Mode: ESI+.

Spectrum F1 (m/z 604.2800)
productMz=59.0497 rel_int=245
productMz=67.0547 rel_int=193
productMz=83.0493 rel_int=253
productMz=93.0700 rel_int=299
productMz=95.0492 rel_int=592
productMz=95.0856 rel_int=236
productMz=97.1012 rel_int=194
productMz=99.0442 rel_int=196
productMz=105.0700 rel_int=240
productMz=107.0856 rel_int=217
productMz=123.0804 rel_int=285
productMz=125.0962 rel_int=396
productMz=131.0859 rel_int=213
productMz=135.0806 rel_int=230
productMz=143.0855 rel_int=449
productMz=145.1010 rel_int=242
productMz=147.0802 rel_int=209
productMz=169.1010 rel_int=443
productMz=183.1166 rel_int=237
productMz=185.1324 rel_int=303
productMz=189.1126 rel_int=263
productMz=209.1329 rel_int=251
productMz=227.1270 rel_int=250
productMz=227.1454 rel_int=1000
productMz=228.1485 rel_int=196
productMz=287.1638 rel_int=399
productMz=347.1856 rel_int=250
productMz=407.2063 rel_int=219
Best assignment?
By mass alone: 169.1010 C13H13+, 145.1010 C11H13+, 143.0855 C11H11+, 131.0859 C10H11+, 107.0856 C8H11+, 105.0700 C8H9+, 97.1012 C7H13+, 95.0856 C7H11+, 93.0700 C7H9+, 67.0547 C5H7+, 59.0497 C3H7O+. Candidate ion formulas, none certain: C28H46NO11S+ (score 0.09, explains 100%). Elutes at 204 s.

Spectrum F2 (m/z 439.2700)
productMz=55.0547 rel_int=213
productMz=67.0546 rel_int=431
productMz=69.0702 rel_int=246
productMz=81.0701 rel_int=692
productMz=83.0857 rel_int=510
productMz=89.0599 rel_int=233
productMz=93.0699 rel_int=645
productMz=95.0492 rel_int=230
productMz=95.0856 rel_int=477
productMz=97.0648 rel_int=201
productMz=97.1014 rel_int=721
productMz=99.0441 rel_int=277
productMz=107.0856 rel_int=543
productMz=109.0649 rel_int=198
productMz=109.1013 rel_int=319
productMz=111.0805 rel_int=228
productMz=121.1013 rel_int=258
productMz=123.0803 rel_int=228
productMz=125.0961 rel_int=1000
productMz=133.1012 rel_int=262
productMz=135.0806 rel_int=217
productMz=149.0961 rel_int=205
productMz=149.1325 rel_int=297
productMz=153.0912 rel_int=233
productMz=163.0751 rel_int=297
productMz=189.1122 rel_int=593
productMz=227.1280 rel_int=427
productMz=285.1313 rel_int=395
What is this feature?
Candidate ion formulas, none certain: C24H39O7+ (score 0.50, explains 100%). If right, neutral C24H38O7, [M+H]+. Assuming C24H39O7+: peaks explained: 285.1313 C14H21O6+, 227.1280 C12H19O4+, 189.1122 C9H17O4+, 163.0751 C10H11O2+, 153.0912 C9H13O2+, 149.1325 C11H17+, 149.0961 C10H13O+, 135.0806 C9H11O+, 133.1012 C10H13+, 125.0961 C8H13O+, 123.0803 C8H11O+, 121.1013 C9H13+, 111.0805 C7H11O+, 109.1013 C8H13+, 109.0649 C7H9O+, 107.0856 C8H11+, 99.0441 C5H7O2+, 97.1014 C7H13+, 97.0648 C6H9O+, 95.0856 C7H11+, 95.0492 C6H7O+, 93.0699 C7H9+, 83.0857 C6H11+, 81.0701 C6H9+, 69.0702 C5H9+, 67.0546 C5H7+, 55.0547 C4H7+. Elutes at 206 s.

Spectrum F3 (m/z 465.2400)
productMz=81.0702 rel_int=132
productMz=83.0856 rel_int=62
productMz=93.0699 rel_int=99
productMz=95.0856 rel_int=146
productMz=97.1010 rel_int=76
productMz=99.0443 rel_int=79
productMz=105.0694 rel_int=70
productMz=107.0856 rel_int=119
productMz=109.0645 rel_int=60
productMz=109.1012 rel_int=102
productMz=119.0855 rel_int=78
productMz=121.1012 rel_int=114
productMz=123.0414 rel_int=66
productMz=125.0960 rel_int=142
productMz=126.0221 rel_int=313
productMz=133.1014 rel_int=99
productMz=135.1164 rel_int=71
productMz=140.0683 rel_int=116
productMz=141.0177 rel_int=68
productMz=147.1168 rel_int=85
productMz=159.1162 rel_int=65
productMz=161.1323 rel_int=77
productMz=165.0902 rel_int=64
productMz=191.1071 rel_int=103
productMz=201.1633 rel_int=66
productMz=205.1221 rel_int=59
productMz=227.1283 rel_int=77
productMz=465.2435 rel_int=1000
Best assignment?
By mass alone: 161.1323 C12H17+, 147.1168 C11H15+, 135.1164 C10H15+, 133.1014 C10H13+, 121.1012 C9H13+, 119.0855 C9H11+, 109.1012 C8H13+, 107.0856 C8H11+, 105.0694 C8H9+, 97.1010 C7H13+, 95.0856 C7H11+, 93.0699 C7H9+, 83.0856 C6H11+, 81.0702 C6H9+. Elutes at 205 s.

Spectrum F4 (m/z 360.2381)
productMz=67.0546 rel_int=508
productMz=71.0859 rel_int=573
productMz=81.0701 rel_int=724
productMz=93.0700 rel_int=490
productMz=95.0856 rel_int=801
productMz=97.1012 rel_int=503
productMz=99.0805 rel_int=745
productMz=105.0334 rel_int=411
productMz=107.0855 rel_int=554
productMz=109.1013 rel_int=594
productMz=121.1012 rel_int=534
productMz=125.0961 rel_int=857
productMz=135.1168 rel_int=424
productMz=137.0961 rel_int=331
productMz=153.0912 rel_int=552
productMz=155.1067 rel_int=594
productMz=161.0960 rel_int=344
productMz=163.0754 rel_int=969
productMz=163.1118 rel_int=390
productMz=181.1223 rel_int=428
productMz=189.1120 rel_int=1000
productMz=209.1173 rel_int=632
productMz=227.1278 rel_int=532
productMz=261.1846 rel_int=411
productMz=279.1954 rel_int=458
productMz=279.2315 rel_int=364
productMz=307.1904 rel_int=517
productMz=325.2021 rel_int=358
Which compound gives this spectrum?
Tentatively the lipid FA 18:3;O4 (C18H30O6, [M+NH4]+). Elutes at 205 s.
Peak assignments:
325.2021: C18H29O5+ (H2O + NH3 lost)
307.1904: C18H27O4+ (2 H2O + NH3 lost)
279.1954: C17H27O3+ (CH7NO3 lost)
261.1846: C17H25O2+ (CH9NO4 lost)
227.1278: C12H19O4+
189.1120: C9H17O4+
181.1223: C11H17O2+
163.1118: C11H15O+
163.0754: C10H11O2+
161.0960: C11H13O+
155.1067: C9H15O2+
153.0912: C9H13O2+
137.0961: C9H13O+
135.1168: C10H15+
125.0961: C8H13O+
121.1012: C9H13+
109.1013: C8H13+
107.0855: C8H11+
105.0334: C7H5O+
99.0805: C6H11O+
97.1012: C7H13+
95.0856: C7H11+
93.0700: C7H9+
81.0701: C6H9+
71.0859: C5H11+
67.0546: C5H7+

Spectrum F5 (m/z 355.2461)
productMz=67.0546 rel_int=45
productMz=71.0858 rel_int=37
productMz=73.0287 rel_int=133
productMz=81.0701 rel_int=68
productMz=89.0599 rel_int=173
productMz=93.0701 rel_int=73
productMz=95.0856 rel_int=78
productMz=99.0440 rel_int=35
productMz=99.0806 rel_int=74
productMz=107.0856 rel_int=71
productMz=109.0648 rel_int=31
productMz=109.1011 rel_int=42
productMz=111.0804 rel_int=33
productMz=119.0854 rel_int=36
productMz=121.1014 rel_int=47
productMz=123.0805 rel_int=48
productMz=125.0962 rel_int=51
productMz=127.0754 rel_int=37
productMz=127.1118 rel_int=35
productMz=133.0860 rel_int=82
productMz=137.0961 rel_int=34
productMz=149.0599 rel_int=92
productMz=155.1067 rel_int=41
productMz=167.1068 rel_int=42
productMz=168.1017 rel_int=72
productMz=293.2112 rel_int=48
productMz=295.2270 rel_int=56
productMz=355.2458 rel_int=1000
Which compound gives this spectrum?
Ion formula probably C20H35O5+. A better scan would help confirm this. Elutes at 205 s.
Peak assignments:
355.2458: precursor
295.2270: C18H31O3+ (C2H4O2 lost)
293.2112: C18H29O3+ (C2H6O2 lost)
167.1068: C10H15O2+
155.1067: C9H15O2+
149.0599: C9H9O2+
137.0961: C9H13O+
127.1118: C8H15O+
127.0754: C7H11O2+
125.0962: C8H13O+
123.0805: C8H11O+
121.1014: C9H13+
119.0854: C9H11+
111.0804: C7H11O+
109.1011: C8H13+
109.0648: C7H9O+
107.0856: C8H11+
99.0806: C6H11O+
99.0440: C5H7O2+
95.0856: C7H11+
93.0701: C7H9+
81.0701: C6H9+
73.0287: C3H5O2+
71.0858: C5H11+
67.0546: C5H7+

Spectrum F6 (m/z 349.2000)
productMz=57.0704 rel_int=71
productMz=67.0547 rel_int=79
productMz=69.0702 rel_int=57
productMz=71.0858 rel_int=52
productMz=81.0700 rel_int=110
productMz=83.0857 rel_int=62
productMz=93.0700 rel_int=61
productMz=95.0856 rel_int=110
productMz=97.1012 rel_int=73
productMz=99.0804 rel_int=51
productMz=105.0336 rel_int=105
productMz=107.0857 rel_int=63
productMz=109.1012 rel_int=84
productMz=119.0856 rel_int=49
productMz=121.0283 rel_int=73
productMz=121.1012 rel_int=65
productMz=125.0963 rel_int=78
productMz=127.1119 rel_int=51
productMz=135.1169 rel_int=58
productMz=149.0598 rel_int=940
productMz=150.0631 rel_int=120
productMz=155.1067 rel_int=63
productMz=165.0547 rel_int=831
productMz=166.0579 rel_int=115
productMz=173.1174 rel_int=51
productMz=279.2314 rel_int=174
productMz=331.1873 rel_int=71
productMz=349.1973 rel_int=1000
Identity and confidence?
By mass alone: 135.1169 C10H15+, 121.1012 C9H13+, 119.0856 C9H11+, 109.1012 C8H13+, 107.0857 C8H11+, 97.1012 C7H13+, 95.0856 C7H11+, 93.0700 C7H9+, 83.0857 C6H11+, 81.0700 C6H9+, 71.0858 C5H11+, 69.0702 C5H9+, 67.0547 C5H7+, 57.0704 C4H9+. Elutes at 204 s.

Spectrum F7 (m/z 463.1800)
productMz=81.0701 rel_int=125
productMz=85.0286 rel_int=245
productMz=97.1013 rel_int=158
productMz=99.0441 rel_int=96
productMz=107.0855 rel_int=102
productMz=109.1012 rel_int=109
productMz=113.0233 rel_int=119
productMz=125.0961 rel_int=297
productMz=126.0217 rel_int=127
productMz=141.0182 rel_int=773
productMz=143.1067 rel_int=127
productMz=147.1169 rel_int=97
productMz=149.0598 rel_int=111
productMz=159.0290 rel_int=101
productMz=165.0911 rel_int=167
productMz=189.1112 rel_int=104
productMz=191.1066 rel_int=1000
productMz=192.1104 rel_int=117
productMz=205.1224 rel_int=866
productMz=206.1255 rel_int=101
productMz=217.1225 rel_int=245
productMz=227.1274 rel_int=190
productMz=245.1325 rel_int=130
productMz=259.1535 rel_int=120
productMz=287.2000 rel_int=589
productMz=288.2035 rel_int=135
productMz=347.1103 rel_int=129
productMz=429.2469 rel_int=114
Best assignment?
Candidate ion formulas, none certain: C20H31O12+ (score 0.70, explains 86%). If right, neutral C20H30O12, [M+H]+. Assuming C20H31O12+: fragments: 347.1103 C18H19O7+, 259.1535 C13H23O5+, 245.1325 C19H17+, 227.1274 C12H19O4+, 217.1225 C14H17O2+, 205.1224 C13H17O2+, 191.1066 C12H15O2+, 189.1112 C9H17O4+, 165.0911 C10H13O2+, 159.0290 C6H7O5+, 149.0598 C9H9O2+, 147.1169 C11H15+, 143.1067 C8H15O2+, 141.0182 C6H5O4+, 125.0961 C8H13O+, 113.0233 C5H5O3+, 109.1012 C8H13+, 107.0855 C8H11+, 99.0441 C5H7O2+, 97.1013 C7H13+, 85.0286 C4H5O2+, 81.0701 C6H9+. Elutes at 206 s.

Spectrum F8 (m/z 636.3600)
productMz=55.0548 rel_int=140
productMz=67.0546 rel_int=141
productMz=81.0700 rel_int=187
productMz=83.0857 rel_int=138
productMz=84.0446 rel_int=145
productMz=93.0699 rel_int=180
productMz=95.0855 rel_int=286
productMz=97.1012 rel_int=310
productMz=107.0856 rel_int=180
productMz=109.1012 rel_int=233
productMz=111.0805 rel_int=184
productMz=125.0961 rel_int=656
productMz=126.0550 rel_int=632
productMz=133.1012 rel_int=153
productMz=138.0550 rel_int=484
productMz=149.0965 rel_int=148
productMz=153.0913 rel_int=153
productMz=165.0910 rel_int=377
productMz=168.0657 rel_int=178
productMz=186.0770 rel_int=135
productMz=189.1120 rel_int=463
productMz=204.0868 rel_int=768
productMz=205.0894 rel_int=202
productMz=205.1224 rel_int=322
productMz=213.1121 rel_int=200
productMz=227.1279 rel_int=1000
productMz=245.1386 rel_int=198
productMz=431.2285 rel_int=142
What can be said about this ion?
Ion formula probably C30H54NO13+. A better scan would help confirm this. Elutes at 205 s.
Peak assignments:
431.2285: C21H35O9+
245.1386: C12H21O5+
227.1279: C12H19O4+
213.1121: C11H17O4+
205.1224: C13H17O2+
204.0868: C8H14NO5+
189.1120: C9H17O4+
186.0770: C8H12NO4+
168.0657: C8H10NO3+
165.0910: C10H13O2+
153.0913: C9H13O2+
149.0965: C10H13O+
133.1012: C10H13+
125.0961: C8H13O+
111.0805: C7H11O+
109.1012: C8H13+
107.0856: C8H11+
97.1012: C7H13+
95.0855: C7H11+
93.0699: C7H9+
83.0857: C6H11+
81.0700: C6H9+
67.0546: C5H7+
55.0548: C4H7+

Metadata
Organism: Homo sapiens
Acquired on: Q Exactive
Method: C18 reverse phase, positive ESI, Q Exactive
Extract: ethanol-water (9:1)
Time: day 6
Material: feces
Repository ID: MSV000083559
